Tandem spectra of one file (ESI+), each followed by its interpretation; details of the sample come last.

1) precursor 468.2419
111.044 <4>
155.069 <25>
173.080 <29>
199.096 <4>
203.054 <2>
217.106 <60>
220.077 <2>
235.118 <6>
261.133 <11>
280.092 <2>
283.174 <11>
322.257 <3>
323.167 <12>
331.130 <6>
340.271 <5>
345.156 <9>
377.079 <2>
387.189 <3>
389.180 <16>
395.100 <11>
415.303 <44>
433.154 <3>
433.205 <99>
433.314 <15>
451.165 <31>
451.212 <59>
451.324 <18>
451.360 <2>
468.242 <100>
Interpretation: Neutral losses: H2O + NH3 to 433.205. Fragment formulas: 433.205 C20H33O10+, 217.106 C10H17O5+, 173.080 C8H13O4+, 155.069 C8H11O3+. Ion C20H38NO11+, likely [M+NH4]+ of C20H34O11; structure open. Likely class: Carboxylic acids and derivatives. RT 0.4 min.
Structure candidates for C20H34O11 [M+NH4]+, most likely first: O=C(O)CCCCC(=O)OCCOCCOC(=O)CCCCC(=O)OCCOCCO (in silico): 11% | none of these: 89%

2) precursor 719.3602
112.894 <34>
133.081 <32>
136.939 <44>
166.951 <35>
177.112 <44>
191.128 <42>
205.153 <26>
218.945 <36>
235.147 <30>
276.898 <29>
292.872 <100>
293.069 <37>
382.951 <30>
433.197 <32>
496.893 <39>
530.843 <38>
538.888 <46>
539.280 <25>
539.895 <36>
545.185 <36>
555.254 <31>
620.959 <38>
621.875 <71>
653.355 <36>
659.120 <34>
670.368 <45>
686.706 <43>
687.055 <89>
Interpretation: Peaks explained: 191.128 C9H19O4+, 177.112 C8H17O4+. Ion formula probably C36H56NaO13+. RT 0.4 min.

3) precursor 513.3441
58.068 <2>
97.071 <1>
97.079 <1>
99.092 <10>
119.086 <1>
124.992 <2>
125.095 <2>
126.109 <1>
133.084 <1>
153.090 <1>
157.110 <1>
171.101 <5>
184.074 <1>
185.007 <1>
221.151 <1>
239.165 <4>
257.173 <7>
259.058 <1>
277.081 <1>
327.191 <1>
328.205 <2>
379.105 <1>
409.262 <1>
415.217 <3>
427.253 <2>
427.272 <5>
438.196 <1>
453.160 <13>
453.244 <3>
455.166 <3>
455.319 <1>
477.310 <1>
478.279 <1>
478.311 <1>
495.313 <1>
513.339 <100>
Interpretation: Possibly a dimer of the ion at 257.173. Low-mass fragments fit 119.086 C9H11+, 99.092 C5H11N2+. No formula scored well. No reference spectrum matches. RT 0.5 min.

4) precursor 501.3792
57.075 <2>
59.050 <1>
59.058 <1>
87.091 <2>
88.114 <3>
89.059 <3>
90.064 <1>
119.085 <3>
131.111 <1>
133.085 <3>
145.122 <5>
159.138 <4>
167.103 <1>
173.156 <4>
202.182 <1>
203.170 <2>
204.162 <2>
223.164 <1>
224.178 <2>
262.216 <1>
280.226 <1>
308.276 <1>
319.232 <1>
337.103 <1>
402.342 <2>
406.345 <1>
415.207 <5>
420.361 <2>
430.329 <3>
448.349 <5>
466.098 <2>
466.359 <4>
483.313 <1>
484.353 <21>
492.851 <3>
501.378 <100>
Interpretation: Neutral losses: NH3 to 484.353. Low-mass fragments fit 159.138 C9H19O2+, 119.085 C9H11+, 87.091 C4H11N2+. No formula scored well. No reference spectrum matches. RT 0.7 min.

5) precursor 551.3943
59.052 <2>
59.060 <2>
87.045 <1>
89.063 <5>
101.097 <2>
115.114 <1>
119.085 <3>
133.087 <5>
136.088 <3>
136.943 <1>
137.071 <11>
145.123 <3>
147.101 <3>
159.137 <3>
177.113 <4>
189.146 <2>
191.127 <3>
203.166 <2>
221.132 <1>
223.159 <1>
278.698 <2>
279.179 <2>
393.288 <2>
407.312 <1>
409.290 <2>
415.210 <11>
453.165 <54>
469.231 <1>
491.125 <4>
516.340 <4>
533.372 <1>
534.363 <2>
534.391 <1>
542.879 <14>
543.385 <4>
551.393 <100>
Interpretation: Low-mass fragments fit 133.087 C6H13O3+, 119.085 C9H11+. No formula scored well. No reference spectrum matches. RT 0.7 min.

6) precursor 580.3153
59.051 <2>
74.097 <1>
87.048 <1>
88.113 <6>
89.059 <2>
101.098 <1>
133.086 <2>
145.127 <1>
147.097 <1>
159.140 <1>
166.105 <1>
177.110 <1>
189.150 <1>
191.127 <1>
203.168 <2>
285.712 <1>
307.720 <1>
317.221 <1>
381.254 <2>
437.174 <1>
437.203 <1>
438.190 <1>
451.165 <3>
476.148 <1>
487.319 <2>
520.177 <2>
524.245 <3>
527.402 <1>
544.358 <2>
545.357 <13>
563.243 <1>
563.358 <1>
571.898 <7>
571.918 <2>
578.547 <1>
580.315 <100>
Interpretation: Low-mass fragments fit 89.059 C4H9O2+, 74.097 C4H12N+. No formula scored well. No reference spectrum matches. RT 0.8 min.

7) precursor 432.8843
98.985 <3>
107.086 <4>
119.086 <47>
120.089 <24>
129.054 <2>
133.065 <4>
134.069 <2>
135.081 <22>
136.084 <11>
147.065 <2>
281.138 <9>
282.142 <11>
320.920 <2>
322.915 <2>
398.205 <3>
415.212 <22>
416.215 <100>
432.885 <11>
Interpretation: Low-mass fragments fit 135.081 C9H11O+, 119.086 C9H11+. No formula scored well. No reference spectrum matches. RT 0.8 min.

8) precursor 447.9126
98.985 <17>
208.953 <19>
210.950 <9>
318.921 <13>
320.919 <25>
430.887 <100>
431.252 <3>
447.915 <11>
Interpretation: Reads as inorganic or metal-containing ion. RT 0.8 min.

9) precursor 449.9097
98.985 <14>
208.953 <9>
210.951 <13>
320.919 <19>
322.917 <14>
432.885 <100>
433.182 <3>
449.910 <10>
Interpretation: Reads as inorganic or metal-containing ion. RT 0.8 min.

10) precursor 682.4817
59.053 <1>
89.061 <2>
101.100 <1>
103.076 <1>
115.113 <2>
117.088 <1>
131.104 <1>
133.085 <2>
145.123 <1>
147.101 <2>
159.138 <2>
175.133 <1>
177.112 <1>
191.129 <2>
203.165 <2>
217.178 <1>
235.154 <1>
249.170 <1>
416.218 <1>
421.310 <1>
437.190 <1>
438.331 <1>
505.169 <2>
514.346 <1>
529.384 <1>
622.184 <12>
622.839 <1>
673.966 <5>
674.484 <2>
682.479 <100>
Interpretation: Low-mass fragments fit 159.138 C9H19O2+, 145.123 C8H17O2+, 103.076 C5H11O2+. No formula scored well. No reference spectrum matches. RT 0.9 min.

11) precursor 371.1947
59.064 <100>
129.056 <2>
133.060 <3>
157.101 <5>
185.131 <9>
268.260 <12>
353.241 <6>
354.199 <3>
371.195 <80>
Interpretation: Ion formula probably C21H27N2O4+. This ion alone may not settle the call. RT 1.0 min.

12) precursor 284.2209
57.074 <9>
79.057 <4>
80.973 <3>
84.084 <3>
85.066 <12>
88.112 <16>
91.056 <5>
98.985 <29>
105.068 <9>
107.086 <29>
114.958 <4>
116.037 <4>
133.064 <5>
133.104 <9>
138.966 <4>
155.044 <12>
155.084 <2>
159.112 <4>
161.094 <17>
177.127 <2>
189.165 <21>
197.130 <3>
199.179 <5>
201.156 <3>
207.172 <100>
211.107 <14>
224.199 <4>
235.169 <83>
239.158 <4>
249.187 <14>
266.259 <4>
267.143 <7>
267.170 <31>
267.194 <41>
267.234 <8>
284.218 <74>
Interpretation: Low-mass fragments fit 107.086 C8H11+, 88.112 C5H14N+. No formula scored well. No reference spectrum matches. RT 1.1 min.

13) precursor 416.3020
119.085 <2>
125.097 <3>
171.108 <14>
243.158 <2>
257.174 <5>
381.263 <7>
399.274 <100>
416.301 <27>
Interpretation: Candidate ion formulas, none certain: C22H42NO6+ (score 0.33, explains 63%). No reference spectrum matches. RT 1.5 min.

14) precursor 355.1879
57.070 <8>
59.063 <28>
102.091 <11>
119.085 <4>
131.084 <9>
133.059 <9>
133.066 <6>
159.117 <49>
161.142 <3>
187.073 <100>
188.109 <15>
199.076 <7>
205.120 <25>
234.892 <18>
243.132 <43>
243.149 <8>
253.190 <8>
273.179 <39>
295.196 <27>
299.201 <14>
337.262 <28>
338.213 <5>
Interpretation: Low-mass fragments fit 159.117 C12H15+, 102.091 C5H12NO+, 57.070 C4H9+. No formula scored well. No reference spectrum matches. RT 1.5 min.

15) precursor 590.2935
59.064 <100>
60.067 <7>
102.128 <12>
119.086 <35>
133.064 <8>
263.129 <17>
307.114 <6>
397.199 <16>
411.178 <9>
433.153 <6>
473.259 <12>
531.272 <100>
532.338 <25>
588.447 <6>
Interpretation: Low-mass fragments fit 119.086 C9H11+, 102.128 C6H16N+. No formula scored well. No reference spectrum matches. RT 2.1 min.

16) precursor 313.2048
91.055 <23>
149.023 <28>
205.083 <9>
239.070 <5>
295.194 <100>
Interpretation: Neutral losses: H2O to 295.194. Candidate ion formulas, none certain: C15H29N4OS+ (score 0.47, explains 36%). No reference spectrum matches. RT 2.2 min.

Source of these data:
Species: Homo sapiens
Method: positive mode
Clinical group: control (non-SIDS death)
Material: postmortem serum
Title: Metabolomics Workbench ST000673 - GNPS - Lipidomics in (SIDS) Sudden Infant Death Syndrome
